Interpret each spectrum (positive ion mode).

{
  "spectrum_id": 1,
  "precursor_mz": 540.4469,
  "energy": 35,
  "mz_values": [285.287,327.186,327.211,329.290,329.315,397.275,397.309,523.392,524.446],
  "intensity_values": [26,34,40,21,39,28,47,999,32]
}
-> Best ion formula, uncertain: C28H62NO8+. This scan alone may not settle the call. Some main peaks are unassigned, so the spectrum may be mixed.

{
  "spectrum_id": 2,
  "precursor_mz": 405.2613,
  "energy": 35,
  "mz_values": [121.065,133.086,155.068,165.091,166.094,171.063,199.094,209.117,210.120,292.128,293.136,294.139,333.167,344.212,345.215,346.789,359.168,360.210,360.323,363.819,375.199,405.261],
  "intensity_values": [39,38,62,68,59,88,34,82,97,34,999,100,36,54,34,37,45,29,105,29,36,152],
  "assignment": ["","","C6H12NaO3+","C10H13O2+","","C6H12NaO4+","","C12H17O3+","","","C14H22NaO5+","","","","","","","","","","","precursor"]
}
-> [M+Na]+ of C22H38O5; a weak lead is Triton X-45(n=4), CC(C)(C)CC(C)(C)c1ccc(OCCOCCOCCOCCO)cc1 or something close to it. Class: Benzene and substituted derivatives.
Chance of each structure for C22H38O5 [M+Na]+: Triton X-45(n=4), CC(C)(C)CC(C)(C)c1ccc(OCCOCCOCCOCCO)cc1, p=43%; none of these, p=57%

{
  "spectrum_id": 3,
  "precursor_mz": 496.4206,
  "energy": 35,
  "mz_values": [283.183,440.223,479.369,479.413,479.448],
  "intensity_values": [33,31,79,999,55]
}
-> Composition C26H58NO7+; not identified further. This scan alone may not settle the call.

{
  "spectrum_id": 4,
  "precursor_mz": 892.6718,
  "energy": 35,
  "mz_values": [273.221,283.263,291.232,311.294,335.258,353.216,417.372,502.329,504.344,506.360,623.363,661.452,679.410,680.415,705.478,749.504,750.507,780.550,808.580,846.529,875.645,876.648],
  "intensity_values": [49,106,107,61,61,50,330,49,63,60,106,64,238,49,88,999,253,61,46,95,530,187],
  "assignment": ["C19H29O+","C18H35O2+","C19H31O2+","C20H39O2+","C21H35O3+","C16H33O8+","C28H49O2+","","","","C30H55O13+","C35H65O11+","","","C37H69O12+","C39H73O13+","","C40H78NO13+","C42H82NO13+ (C6H12 lost)","","C48H91O13+ (NH3 lost)",""]
}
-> Best ion formula, uncertain: C48H94NO13+.

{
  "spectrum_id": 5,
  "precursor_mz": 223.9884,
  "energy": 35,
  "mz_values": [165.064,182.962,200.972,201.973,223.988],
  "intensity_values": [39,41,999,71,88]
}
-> Reads as inorganic or metal-containing ion.

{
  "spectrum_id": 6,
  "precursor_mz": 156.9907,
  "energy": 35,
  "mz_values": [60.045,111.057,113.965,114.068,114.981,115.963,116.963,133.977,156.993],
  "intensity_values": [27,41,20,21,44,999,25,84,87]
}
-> Reads as inorganic or metal-containing ion.

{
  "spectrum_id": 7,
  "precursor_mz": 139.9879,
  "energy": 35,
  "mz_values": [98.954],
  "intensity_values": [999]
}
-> Reads as inorganic or metal-containing ion.

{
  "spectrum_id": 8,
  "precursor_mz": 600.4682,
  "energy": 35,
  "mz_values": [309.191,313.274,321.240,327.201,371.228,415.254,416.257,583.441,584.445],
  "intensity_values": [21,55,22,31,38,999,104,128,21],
  "assignment": ["","C19H37O3+","","","","C18H39O10+","","C30H63O10+ (NH3 lost)",""]
}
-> [M+NH4]+ of C30H62O10; a weak lead is Polidocanol, CCCCCCCCCCCCOCCOCCOCCOCCOCCOCCOCCOCCOCCO or something close to it. Class: Organooxygen compounds.
Chance of each structure for C30H62O10 [M+NH4]+: Polidocanol, CCCCCCCCCCCCOCCOCCOCCOCCOCCOCCOCCOCCOCCO, p=30%; CCCCCCCCCCC(C)OCCOCCOCCOCCOCCOCCOCCOCCOCCO (in silico), p=6%; none of these, p=64%

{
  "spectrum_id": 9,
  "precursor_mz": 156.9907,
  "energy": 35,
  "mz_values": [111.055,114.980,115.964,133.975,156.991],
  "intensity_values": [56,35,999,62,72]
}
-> Reads as inorganic or metal-containing ion.

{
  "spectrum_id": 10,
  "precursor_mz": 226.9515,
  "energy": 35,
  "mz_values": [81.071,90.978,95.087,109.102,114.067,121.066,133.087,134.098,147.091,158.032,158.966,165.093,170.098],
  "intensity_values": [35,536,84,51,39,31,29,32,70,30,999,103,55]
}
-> Reads as inorganic or metal-containing ion.

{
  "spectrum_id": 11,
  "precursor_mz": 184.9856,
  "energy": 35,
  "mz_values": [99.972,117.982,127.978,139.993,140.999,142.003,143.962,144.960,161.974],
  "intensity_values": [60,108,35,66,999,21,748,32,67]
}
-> Reads as inorganic or metal-containing ion.

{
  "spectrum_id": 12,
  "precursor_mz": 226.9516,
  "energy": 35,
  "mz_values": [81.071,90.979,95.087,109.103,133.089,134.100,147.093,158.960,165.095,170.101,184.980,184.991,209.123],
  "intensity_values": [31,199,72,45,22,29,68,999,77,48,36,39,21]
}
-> Reads as inorganic or metal-containing ion. This scan alone may not settle the call.

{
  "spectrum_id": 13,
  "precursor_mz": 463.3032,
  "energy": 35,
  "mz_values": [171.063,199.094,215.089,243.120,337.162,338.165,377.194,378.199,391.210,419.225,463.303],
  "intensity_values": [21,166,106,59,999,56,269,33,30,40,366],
  "assignment": ["","C8H16NaO4+","C8H16NaO5+","","C16H26NaO6+","","C19H30NaO6+ (C6H14 lost)","","","","precursor"]
}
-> [M+Na]+ of C25H44O6; a weak lead is CCCCCCC(C)(C)c1ccc(OCCOCCOCCOCCOCCO)cc1 or something close to it. Class: Benzene and substituted derivatives.
Chance of each structure for C25H44O6 [M+Na]+: CCCCCCC(C)(C)c1ccc(OCCOCCOCCOCCOCCO)cc1, p=28%; CCC(C)(CC(C)(C)C)c1ccc(OCCOCCOCCOCCOCCO)cc1 (in silico), p=4%; none of these, p=68%

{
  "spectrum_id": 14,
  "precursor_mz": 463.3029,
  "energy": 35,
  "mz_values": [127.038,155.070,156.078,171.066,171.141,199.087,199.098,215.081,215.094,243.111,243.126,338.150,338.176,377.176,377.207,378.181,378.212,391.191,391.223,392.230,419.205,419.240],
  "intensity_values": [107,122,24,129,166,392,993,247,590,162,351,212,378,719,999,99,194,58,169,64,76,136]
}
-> Composition C25H44NaO6+; not identified further. This scan alone may not settle the call.

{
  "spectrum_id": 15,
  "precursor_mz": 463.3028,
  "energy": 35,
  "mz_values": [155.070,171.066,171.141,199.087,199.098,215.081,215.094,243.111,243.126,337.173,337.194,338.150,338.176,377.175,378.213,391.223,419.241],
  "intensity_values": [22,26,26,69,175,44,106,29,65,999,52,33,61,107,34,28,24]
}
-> Composition C25H44NaO6+; not identified further. This scan alone may not settle the call. Some main peaks are unassigned, so the spectrum may be mixed.

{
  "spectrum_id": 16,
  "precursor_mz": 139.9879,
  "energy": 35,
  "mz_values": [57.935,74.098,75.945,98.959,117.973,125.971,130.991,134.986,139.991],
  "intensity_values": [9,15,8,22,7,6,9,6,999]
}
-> Reads as inorganic or metal-containing ion.

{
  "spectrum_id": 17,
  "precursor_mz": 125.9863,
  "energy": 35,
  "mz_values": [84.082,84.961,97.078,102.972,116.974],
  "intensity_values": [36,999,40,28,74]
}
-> Reads as calcium adduct ion (CaC3H4NO2+).

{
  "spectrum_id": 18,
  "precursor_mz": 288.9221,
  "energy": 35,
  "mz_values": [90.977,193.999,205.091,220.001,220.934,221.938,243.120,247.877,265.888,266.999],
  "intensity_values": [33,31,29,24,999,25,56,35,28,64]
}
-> Reads as inorganic or metal-containing ion.

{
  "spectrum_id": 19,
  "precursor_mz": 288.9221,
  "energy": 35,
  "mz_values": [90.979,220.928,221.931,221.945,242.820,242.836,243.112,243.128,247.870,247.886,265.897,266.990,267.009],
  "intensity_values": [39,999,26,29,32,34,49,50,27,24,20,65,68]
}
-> Reads as inorganic or metal-containing ion.

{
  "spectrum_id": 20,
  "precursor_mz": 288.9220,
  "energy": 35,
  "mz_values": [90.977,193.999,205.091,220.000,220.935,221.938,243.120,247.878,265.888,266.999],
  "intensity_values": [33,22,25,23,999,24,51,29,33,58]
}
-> Reads as inorganic or metal-containing ion.

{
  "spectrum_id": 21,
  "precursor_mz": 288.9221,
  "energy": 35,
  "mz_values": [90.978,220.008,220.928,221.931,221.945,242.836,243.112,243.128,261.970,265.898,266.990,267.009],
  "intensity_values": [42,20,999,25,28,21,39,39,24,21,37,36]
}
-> Reads as inorganic or metal-containing ion.

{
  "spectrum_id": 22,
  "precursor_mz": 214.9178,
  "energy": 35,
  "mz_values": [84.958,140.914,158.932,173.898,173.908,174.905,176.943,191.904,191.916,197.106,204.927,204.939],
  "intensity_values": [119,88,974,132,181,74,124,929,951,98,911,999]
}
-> Reads as inorganic or metal-containing ion.
